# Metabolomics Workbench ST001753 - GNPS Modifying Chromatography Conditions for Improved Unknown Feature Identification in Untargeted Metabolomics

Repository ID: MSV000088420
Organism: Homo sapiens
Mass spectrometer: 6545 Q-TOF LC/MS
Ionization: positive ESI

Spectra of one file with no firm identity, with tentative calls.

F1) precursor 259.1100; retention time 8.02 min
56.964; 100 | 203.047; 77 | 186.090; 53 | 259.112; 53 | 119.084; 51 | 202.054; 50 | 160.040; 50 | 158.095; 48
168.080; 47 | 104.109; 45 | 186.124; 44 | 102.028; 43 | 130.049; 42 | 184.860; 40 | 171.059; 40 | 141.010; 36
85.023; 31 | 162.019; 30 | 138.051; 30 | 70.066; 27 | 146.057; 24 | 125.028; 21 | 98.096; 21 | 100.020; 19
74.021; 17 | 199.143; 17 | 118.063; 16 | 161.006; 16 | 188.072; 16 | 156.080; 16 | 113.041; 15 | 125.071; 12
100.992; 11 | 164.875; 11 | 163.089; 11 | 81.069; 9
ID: Mass differences fit C4H8 to 203.047. By mass alone: 130.049 C5H8NO3+, 125.071 C6H9N2O+, 98.096 C6H12N+.

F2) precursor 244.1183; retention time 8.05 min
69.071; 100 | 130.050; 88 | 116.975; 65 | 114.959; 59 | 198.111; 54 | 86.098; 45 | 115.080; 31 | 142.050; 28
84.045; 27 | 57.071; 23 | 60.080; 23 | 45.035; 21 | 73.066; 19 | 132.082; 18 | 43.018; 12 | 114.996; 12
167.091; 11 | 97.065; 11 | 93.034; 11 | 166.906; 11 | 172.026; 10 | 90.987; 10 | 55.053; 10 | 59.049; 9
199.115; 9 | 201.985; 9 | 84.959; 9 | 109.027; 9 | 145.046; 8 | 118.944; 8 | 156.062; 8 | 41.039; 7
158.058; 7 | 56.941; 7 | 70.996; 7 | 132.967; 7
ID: By mass alone: 142.050 C6H8NO3+, 59.049 C3H7O+, 43.018 C2H3O+, 41.039 C3H5+.

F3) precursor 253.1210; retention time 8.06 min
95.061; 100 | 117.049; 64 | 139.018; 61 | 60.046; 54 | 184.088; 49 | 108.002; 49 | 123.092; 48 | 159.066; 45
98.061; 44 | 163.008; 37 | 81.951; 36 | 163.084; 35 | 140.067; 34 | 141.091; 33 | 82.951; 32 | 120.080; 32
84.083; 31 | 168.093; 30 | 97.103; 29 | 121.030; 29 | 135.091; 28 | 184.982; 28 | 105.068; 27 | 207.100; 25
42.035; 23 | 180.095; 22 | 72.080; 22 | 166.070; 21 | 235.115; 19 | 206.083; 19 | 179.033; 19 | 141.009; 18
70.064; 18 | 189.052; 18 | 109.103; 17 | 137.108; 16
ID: By mass alone: 123.092 C7H11N2+, 95.061 C5H7N2+, 72.080 C4H10N+.
